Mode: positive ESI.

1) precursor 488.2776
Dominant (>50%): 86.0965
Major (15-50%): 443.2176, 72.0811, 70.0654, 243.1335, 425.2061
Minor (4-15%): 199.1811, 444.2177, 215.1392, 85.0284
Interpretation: Small ions: 86.0965 C5H12N+, 85.0284 C4H5O2+, 72.0811 C4H10N+, 70.0654 C4H8N+. Commonly read as 86.0965 (leucine or isoleucine immonium), 70.0654 (proline immonium), though other structures fit. Formula: undetermined. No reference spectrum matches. It comes off at 2.7 min.

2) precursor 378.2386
Dominant (>50%): 120.0807 [C8H10N+], 219.1492 [C13H19N2O+ (loss of C7H13NO3)]
Major (15-50%): 72.0810 [C4H10N+], 247.1438 [C14H19N2O2+ (loss of C6H13NO2)]
Minor (4-15%): 220.1526, 121.0841, 86.0965 [C5H12N+], 231.1704 [C11H23N2O3+ (loss of C9H9NO)]
Interpretation: [M+H]+ of C20H31N3O4; a weak lead is Phe-Leu-Val, CC(C)CC(NC(=O)C(N)Cc1ccccc1)C(=O)NC(C(=O)O)C(C)C or something close to it. Class: Polypeptides. It comes off at 2.7 min.

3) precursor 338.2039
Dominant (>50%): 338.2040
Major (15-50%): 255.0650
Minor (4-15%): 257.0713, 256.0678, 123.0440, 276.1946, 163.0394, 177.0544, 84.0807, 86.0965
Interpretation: The ion is C15H29N3NaO4+. Another ion of the same compound would help confirm this. It comes off at 2.7 min.

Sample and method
Sample origin: Mus musculus
Acquired on: Q Exactive
Study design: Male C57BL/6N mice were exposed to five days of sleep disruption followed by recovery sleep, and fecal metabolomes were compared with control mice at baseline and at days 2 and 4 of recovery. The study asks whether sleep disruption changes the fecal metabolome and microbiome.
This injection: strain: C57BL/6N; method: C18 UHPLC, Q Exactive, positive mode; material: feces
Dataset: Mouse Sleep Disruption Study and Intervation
